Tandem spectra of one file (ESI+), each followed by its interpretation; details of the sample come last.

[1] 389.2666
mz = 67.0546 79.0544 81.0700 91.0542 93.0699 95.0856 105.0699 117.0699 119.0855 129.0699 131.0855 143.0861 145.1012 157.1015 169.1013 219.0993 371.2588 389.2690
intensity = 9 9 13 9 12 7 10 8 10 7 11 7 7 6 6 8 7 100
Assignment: Small ions: 169.1013 C13H13+, 157.1015 C12H13+, 145.1012 C11H13+, 143.0861 C11H11+, 131.0855 C10H11+, 129.0699 C10H9+, 119.0855 C9H11+, 117.0699 C9H9+, 105.0699 C8H9+, 95.0856 C7H11+, 93.0699 C7H9+, 91.0542 C7H7+, 81.0700 C6H9+, 79.0544 C6H7+, 67.0546 C5H7+. Possible markers: 91.0542 (benzyl or tropylium). No formula scored well. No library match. Retention 4.2 min.

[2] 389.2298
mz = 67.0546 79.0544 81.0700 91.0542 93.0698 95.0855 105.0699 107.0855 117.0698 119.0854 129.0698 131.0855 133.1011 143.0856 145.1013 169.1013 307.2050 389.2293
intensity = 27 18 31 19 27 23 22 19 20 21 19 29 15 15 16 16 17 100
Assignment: Best ion formula, uncertain: C21H34NaO5+. A better scan would help confirm this. Confidence 0.82. Retention 4.3 min.
Annotated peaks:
- 67.0546 = C5H7+
- 79.0544 = C6H7+
- 81.0700 = C6H9+
- 91.0542 = C7H7+
- 93.0698 = C7H9+
- 95.0855 = C7H11+
- 105.0699 = C8H9+
- 107.0855 = C8H11+
- 117.0698 = C9H9+
- 119.0854 = C9H11+
- 129.0698 = C10H9+
- 131.0855 = C10H11+
- 133.1011 = C10H13+
- 143.0856 = C11H11+
- 145.1013 = C11H13+
- 169.1013 = C13H13+
- 389.2293 = C21H34NaO5+ (precursor)

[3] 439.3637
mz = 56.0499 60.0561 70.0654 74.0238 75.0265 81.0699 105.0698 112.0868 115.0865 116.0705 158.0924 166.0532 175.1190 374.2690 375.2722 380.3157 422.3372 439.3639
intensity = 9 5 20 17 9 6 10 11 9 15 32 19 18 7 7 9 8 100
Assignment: Likely the lipid FA 18:1 amide of arginine (C24H46N4O3, [M+H]+). Confidence 0.85. Retention 4.3 min.
Annotated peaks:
- 56.0499 = C3H6N+
- 70.0654 = C4H8N+
- 74.0238 = C2H4NO2+
- 81.0699 = C6H9+
- 105.0698 = C8H9+
- 112.0868 = C5H10N3+
- 115.0865 = C5H11N2O+
- 116.0705 = C5H10NO2+
- 158.0924 = C6H12N3O2+
- 175.1190 = C6H15N4O2+
- 380.3157 = C23H42NO3+ (loss of CH5N3)
- 422.3372 = C24H44N3O3+ (loss of NH3)
- 439.3639 = C24H47N4O3+ (precursor)

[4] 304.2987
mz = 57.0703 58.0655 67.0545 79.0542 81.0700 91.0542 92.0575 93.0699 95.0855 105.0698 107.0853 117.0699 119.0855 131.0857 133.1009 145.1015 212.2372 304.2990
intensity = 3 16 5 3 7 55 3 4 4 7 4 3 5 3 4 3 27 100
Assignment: [M]+ of C21H38N; a weak lead is Benzododecinium, CCCCCCCCCCCC[N+](C)(C)Cc1ccccc1 or something close to it. A better scan would help confirm this. Confidence 0.69. Retention 4.3 min.
Possible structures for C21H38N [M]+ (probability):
- 0.69 Benzododecinium, CCCCCCCCCCCC[N+](C)(C)Cc1ccccc1
- 0.31 other
Annotated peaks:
- 57.0703 = C4H9+
- 58.0655 = C3H8N+
- 67.0545 = C5H7+
- 79.0542 = C6H7+
- 81.0700 = C6H9+
- 91.0542 = C7H7+
- 93.0699 = C7H9+
- 95.0855 = C7H11+
- 105.0698 = C8H9+ (loss of C13H29N)
- 107.0853 = C8H11+ (loss of C13H27N)
- 117.0699 = C9H9+ (loss of C12H29N)
- 119.0855 = C9H11+ (loss of C12H27N)
- 131.0857 = C10H11+ (loss of C11H27N)
- 133.1009 = C10H13+ (loss of C11H25N)
- 145.1015 = C11H13+ (loss of C10H25N)
- 212.2372 = C14H30N+ (loss of C7H8)
- 304.2990 = C21H38N+ (precursor)

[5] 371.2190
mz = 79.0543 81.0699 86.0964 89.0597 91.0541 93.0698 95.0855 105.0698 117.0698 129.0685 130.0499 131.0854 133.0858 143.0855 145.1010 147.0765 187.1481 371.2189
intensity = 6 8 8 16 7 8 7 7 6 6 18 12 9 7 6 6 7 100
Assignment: Small ions: 147.0765 C5H11N2O3+, 145.1010 C11H13+, 143.0855 C11H11+, 133.0858 C6H13O3+, 131.0854 C10H11+, 130.0499 C5H8NO3+, 117.0698 C9H9+, 105.0698 C8H9+, 95.0855 C7H11+, 93.0698 C7H9+, 91.0541 C7H7+, 89.0597 C4H9O2+, 86.0964 C5H12N+, 81.0699 C6H9+, 79.0543 C6H7+. Possible markers: 133.0858 (polyethylene glycol unit), 91.0541 (benzyl or tropylium), 89.0597 (polyethylene glycol unit). No formula scored well. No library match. Retention 4.3 min.

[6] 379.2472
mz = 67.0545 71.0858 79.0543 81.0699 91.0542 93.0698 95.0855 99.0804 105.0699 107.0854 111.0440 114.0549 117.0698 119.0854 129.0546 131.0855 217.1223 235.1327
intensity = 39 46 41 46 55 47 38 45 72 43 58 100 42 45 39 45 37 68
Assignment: Composition C22H35O5+; not identified further. Confidence 0.96. Retention 4.3 min.
Annotated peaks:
- 67.0545 = C5H7+
- 71.0858 = C5H11+
- 79.0543 = C6H7+
- 81.0699 = C6H9+
- 91.0542 = C7H7+
- 93.0698 = C7H9+
- 95.0855 = C7H11+
- 99.0804 = C6H11O+
- 105.0699 = C8H9+
- 107.0854 = C8H11+
- 111.0440 = C6H7O2+
- 117.0698 = C9H9+
- 119.0854 = C9H11+
- 129.0546 = C6H9O3+
- 131.0855 = C10H11+
- 217.1223 = C14H17O2+ (loss of C8H18O3)
- 235.1327 = C14H19O3+ (loss of C8H16O2)

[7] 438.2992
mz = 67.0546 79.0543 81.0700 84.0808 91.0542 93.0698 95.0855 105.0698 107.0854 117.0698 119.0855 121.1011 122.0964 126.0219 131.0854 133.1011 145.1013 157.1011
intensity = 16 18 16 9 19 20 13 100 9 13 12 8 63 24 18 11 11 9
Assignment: Ion C28H40NO3+, likely [M+H]+ of C28H39NO3; structure open. Confidence 0.82. Retention 4.3 min.
Annotated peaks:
- 67.0546 = C5H7+
- 79.0543 = C6H7+
- 81.0700 = C6H9+
- 84.0808 = C5H10N+
- 91.0542 = C7H7+
- 93.0698 = C7H9+
- 95.0855 = C7H11+
- 105.0698 = C8H9+
- 107.0854 = C8H11+
- 117.0698 = C9H9+
- 119.0855 = C9H11+
- 121.1011 = C9H13+
- 122.0964 = C8H12N+
- 131.0854 = C10H11+
- 133.1011 = C10H13+
- 145.1013 = C11H13+
- 157.1011 = C12H13+

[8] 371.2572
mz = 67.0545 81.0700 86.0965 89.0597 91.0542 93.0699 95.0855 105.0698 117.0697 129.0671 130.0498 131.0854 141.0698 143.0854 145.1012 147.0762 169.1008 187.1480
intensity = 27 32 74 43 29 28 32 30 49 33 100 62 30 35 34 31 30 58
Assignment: Small ions: 169.1008 C13H13+, 147.0762 C5H11N2O3+, 145.1012 C11H13+, 143.0854 C11H11+, 141.0698 C11H9+, 131.0854 C10H11+, 130.0498 C5H8NO3+, 117.0697 C9H9+, 105.0698 C8H9+, 95.0855 C7H11+, 93.0699 C7H9+, 91.0542 C7H7+, 89.0597 C4H9O2+, 86.0965 C5H12N+, 81.0700 C6H9+, 67.0545 C5H7+. Possible markers: 91.0542 (benzyl or tropylium), 89.0597 (polyethylene glycol unit), 86.0965 (leucine or isoleucine immonium). No formula scored well. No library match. Retention 4.4 min.

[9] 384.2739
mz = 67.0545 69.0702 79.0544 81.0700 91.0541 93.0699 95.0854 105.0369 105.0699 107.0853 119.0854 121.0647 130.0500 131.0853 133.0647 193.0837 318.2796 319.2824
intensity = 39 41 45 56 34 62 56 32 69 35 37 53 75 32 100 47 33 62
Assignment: Best ion formula, uncertain: C21H38NO5+. Confidence 0.83. Retention 4.4 min.
Annotated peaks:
- 67.0545 = C5H7+
- 69.0702 = C5H9+
- 79.0544 = C6H7+
- 81.0700 = C6H9+
- 91.0541 = C7H7+
- 93.0699 = C7H9+
- 95.0854 = C7H11+
- 105.0699 = C8H9+
- 107.0853 = C8H11+
- 119.0854 = C9H11+
- 121.0647 = C8H9O+
- 131.0853 = C10H11+
- 133.0647 = C9H9O+

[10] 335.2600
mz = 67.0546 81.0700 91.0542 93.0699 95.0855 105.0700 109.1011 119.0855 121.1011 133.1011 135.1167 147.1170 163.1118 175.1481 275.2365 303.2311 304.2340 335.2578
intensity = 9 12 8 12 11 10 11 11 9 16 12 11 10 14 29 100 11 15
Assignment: Small ions: 163.1118 C11H15O+, 147.1170 C11H15+, 135.1167 C10H15+, 133.1011 C10H13+, 121.1011 C9H13+, 119.0855 C9H11+, 109.1011 C8H13+, 105.0700 C8H9+, 95.0855 C7H11+, 93.0699 C7H9+, 91.0542 C7H7+, 81.0700 C6H9+, 67.0546 C5H7+. No formula scored well. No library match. Retention 4.4 min.

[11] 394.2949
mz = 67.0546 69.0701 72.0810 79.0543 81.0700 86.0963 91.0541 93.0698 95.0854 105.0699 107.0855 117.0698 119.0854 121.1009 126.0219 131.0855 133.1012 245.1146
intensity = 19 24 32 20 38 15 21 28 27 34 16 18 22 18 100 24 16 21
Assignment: Best ion formula, uncertain: C23H40NO4+. Confidence 0.76. Retention 4.4 min.
Annotated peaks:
- 67.0546 = C5H7+
- 69.0701 = C5H9+
- 72.0810 = C4H10N+
- 79.0543 = C6H7+
- 81.0700 = C6H9+
- 86.0963 = C5H12N+
- 91.0541 = C7H7+
- 93.0698 = C7H9+
- 95.0854 = C7H11+
- 105.0699 = C8H9+
- 107.0855 = C8H11+
- 117.0698 = C9H9+
- 119.0854 = C9H11+
- 121.1009 = C9H13+
- 131.0855 = C10H11+
- 133.1012 = C10H13+

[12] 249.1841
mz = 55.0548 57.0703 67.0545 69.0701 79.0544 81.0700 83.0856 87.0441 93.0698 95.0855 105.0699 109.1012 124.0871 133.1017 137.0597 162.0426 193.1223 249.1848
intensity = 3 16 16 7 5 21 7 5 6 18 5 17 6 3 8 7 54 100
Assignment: Ion C16H25O2+, likely [M+H]+ of C16H24O2; structure open. Confidence 0.84. Retention 4.4 min.
Possible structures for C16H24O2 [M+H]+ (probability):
- 0.22 3',5'-Bis(tert-butyl)-4'-hydroxyacetophenone, CC(=O)c1cc(C(C)(C)C)c(O)c(C(C)(C)C)c1
- 0.05 1-(3,5-ditert-butyl-2-hydroxyphenyl)ethanone, CC(=O)c1cc(C(C)(C)C)cc(C(C)(C)C)c1O
- 0.73 other
Annotated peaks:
- 55.0548 = C4H7+ (loss of C12H18O2)
- 57.0703 = C4H9+ (loss of C12H16O2)
- 67.0545 = C5H7+ (loss of C11H18O2)
- 69.0701 = C5H9+ (loss of C11H16O2)
- 79.0544 = C6H7+ (loss of C10H18O2)
- 81.0700 = C6H9+ (loss of C10H16O2)
- 83.0856 = C6H11+ (loss of C10H14O2)
- 87.0441 = C4H7O2+ (loss of C12H18)
- 93.0698 = C7H9+ (loss of C9H16O2)
- 95.0855 = C7H11+ (loss of C9H14O2)
- 105.0699 = C8H9+ (loss of C8H16O2)
- 109.1012 = C8H13+ (loss of C8H12O2)
- 133.1017 = C10H13+ (loss of C6H12O2)
- 137.0597 = C8H9O2+ (loss of C8H16)
- 193.1223 = C12H17O2+ (loss of C4H8)
- 249.1848 = C16H25O2+ (precursor)

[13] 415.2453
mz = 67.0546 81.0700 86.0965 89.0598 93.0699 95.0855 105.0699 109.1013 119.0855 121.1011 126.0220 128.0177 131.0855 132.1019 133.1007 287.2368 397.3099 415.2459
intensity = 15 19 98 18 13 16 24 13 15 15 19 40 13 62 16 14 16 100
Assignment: Small ions: 133.1007 C10H13+, 132.1019 C6H14NO2+, 131.0855 C10H11+, 121.1011 C9H13+, 119.0855 C9H11+, 109.1013 C8H13+, 105.0699 C8H9+, 95.0855 C7H11+, 93.0699 C7H9+, 89.0598 C4H9O2+, 86.0965 C5H12N+, 81.0700 C6H9+, 67.0546 C5H7+. Possible markers: 89.0598 (polyethylene glycol unit), 86.0965 (leucine or isoleucine immonium). No formula scored well. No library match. Retention 4.4 min.

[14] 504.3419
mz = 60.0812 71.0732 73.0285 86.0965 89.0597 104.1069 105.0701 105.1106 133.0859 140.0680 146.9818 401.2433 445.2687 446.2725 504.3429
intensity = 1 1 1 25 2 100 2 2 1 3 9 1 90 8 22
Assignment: Tentatively the lipid LPC O-16:0 (C24H52NO6P, [M+Na]+). Confidence 0.64. Retention 4.4 min.
Annotated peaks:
- 86.0965 = C5H12N+
- 104.1069 = C5H14NO+
- 146.9818 = C2H5NaO4P+
- 445.2687 = C21H43NaO6P+ (loss of C3H9N)
- 504.3429 = C24H52NNaO6P+ (precursor)

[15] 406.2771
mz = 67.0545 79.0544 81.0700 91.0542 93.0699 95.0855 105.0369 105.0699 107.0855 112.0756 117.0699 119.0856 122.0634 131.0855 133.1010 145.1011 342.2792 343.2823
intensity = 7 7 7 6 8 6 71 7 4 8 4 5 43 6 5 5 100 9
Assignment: Best ion formula, uncertain: C24H40NO2S+. Confidence 0.66. Retention 4.4 min.
Annotated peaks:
- 67.0545 = C5H7+
- 79.0544 = C6H7+
- 81.0700 = C6H9+
- 91.0542 = C7H7+
- 93.0699 = C7H9+
- 95.0855 = C7H11+
- 105.0369 = C4H9OS+
- 105.0699 = C8H9+
- 107.0855 = C8H11+
- 112.0756 = C6H10NO+
- 117.0699 = C9H9+
- 119.0856 = C9H11+
- 122.0634 = C4H12NOS+
- 131.0855 = C10H11+
- 133.1010 = C10H13+
- 145.1011 = C11H13+
- 342.2792 = C23H36NO+ (loss of CH4OS)

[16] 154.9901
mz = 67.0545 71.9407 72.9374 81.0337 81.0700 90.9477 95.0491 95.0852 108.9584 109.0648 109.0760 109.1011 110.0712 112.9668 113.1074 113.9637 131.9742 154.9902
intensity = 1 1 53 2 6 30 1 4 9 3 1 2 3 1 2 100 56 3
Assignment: Reads as inorganic or metal-containing ion. Confidence 0.80. Retention 4.4 min.

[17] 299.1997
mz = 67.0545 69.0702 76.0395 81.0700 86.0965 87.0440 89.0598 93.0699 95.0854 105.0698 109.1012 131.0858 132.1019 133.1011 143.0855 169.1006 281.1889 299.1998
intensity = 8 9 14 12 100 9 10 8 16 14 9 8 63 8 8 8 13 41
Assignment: Precursor loses H2O to 281.1889. Small ions: 169.1006 C13H13+, 143.0855 C11H11+, 133.1011 C10H13+, 131.0858 C10H11+, 109.1012 C8H13+, 105.0698 C8H9+, 95.0854 C7H11+, 93.0699 C7H9+, 89.0598 C4H9O2+, 87.0440 C4H7O2+, 86.0965 C5H12N+, 81.0700 C6H9+, 76.0395 C2H6NO2+, 69.0702 C5H9+, 67.0545 C5H7+. Possible markers: 86.0965 (leucine or isoleucine immonium). No formula scored well. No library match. Retention 4.4 min.

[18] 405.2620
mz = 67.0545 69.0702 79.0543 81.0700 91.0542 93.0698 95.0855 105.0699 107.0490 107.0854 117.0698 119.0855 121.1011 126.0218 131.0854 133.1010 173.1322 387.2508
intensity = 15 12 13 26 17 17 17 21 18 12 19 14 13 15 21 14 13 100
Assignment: Best ion formula, uncertain: C24H37O5+. Confidence 0.80. Retention 4.5 min.
Possible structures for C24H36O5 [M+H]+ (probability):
- 0.23 stolonoxide E, O=C(O)CC1CCC(C2CCC(CCCCCCC3C=CC=CC=CC3)O2)OO1
- 0.10 C#CCCCCCCCC=CC#CCCCC1(OC)CCC(CC(=O)OC)OO1
- 0.67 other
Annotated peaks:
- 67.0545 = C5H7+
- 69.0702 = C5H9+
- 79.0543 = C6H7+
- 81.0700 = C6H9+
- 91.0542 = C7H7+
- 93.0698 = C7H9+
- 95.0855 = C7H11+
- 105.0699 = C8H9+
- 107.0490 = C7H7O+
- 107.0854 = C8H11+
- 117.0698 = C9H9+
- 119.0855 = C9H11+
- 121.1011 = C9H13+
- 131.0854 = C10H11+
- 133.1010 = C10H13+
- 173.1322 = C13H17+

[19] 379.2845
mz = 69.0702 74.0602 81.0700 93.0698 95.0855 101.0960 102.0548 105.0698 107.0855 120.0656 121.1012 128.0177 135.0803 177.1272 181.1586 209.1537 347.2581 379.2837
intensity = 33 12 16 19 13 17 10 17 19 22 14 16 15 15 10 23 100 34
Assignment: Ion C23H39O4+, likely [M+H]+ of C23H38O4; structure open. Confidence 0.81. Retention 4.5 min.
Annotated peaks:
- 69.0702 = C5H9+
- 81.0700 = C6H9+
- 93.0698 = C7H9+
- 95.0855 = C7H11+
- 101.0960 = C6H13O+
- 105.0698 = C8H9+
- 107.0855 = C8H11+
- 121.1012 = C9H13+
- 135.0803 = C9H11O+
- 177.1272 = C12H17O+
- 181.1586 = C12H21O+ (loss of C11H18O3)
- 209.1537 = C13H21O2+ (loss of C10H18O2)
- 347.2581 = C22H35O3+ (loss of CH4O)
- 379.2837 = C23H39O4+ (precursor)

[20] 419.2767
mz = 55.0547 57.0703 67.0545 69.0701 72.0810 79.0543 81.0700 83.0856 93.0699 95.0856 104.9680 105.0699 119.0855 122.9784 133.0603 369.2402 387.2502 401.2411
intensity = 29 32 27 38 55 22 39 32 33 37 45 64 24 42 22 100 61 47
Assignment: Ion C23H40NaO5+, likely [M+Na]+ of C23H40O5; structure open. A better scan would help confirm this. Confidence 0.88. Retention 4.5 min.
Possible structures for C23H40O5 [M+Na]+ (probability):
- 0.21 CCCCCCCCC(C)C(O)=CC(C)CCC=C(C(=O)OC)C(O)C(C)=O
- 0.04 CCCCC(C)CC(O)C=CC1C(O)CC(=O)C1CCCCCCC(=O)OC
- 0.03 CCCCC(C)(O)CC=CC1CCC(=O)C1CCCCCCC(=O)C(O)OC
- 0.72 other
Annotated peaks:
- 55.0547 = C4H7+
- 57.0703 = C4H9+
- 67.0545 = C5H7+
- 69.0701 = C5H9+
- 79.0543 = C6H7+
- 81.0700 = C6H9+
- 83.0856 = C6H11+
- 93.0699 = C7H9+
- 95.0856 = C7H11+
- 105.0699 = C8H9+
- 119.0855 = C9H11+
- 387.2502 = C22H36NaO4+ (loss of CH4O)

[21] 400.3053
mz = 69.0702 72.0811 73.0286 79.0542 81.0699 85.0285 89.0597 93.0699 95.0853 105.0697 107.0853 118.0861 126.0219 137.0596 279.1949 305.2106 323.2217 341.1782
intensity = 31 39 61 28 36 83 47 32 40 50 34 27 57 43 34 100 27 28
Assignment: Best ion formula, uncertain: C22H42NO5+. Confidence 0.87. Retention 4.5 min.
Annotated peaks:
- 69.0702 = C5H9+
- 72.0811 = C4H10N+
- 73.0286 = C3H5O2+
- 79.0542 = C6H7+
- 81.0699 = C6H9+
- 85.0285 = C4H5O2+
- 93.0699 = C7H9+
- 95.0853 = C7H11+
- 105.0697 = C8H9+
- 107.0853 = C8H11+
- 118.0861 = C5H12NO2+
- 137.0596 = C8H9O2+
- 305.2106 = C19H29O3+ (loss of C3H13NO2)
- 323.2217 = C19H31O4+ (loss of C3H11NO)

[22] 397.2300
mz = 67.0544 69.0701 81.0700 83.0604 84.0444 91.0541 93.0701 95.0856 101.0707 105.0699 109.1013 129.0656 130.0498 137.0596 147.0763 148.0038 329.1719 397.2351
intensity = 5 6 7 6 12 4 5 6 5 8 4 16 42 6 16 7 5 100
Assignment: Small ions: 147.0763 C5H11N2O3+, 130.0498 C5H8NO3+, 129.0656 C5H9N2O2+, 109.1013 C8H13+, 105.0699 C8H9+, 101.0707 C4H9N2O+, 95.0856 C7H11+, 93.0701 C7H9+, 91.0541 C7H7+, 84.0444 C4H6NO+, 83.0604 C4H7N2+, 81.0700 C6H9+, 69.0701 C5H9+, 67.0544 C5H7+. Possible markers: 84.0444 (glutamate or glutamine fragment). No formula scored well. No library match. Retention 4.5 min.

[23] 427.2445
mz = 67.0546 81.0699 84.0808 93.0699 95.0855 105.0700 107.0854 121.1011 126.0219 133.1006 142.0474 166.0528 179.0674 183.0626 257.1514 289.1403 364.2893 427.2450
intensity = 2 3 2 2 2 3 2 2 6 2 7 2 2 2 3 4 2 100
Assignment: Small ions: 133.1006 C10H13+, 121.1011 C9H13+, 107.0854 C8H11+, 105.0700 C8H9+, 95.0855 C7H11+, 93.0699 C7H9+, 84.0808 C5H10N+, 81.0699 C6H9+, 67.0546 C5H7+. Possible markers: 84.0808 (lysine or pipecolate immonium). No formula scored well. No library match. Retention 4.5 min.

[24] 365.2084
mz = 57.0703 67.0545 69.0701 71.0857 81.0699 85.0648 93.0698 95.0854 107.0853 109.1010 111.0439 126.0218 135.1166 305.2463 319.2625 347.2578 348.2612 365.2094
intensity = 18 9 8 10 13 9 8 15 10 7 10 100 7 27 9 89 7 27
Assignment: Best ion formula, uncertain: C19H34KO4+. Another ion of the same compound would help confirm this. Retention 4.5 min.

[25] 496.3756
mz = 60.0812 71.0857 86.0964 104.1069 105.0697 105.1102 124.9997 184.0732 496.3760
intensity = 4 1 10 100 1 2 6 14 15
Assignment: Likely the lipid LPC O-17:0 (C25H54NO6P, [M+H]+). Confidence 0.80. Retention 4.6 min.
Annotated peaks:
- 86.0964 = C5H12N+
- 104.1069 = C5H14NO+
- 124.9997 = C2H6O4P+
- 184.0732 = C5H15NO4P+
- 496.3760 = C25H55NO6P+ (precursor)

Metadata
Source given for the study: environmental samples
Instrument: Q Exactive
Preparation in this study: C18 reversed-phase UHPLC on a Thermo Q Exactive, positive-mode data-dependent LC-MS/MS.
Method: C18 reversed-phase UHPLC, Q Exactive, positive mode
Dataset: EMP 500 Metabolomics
Keywords: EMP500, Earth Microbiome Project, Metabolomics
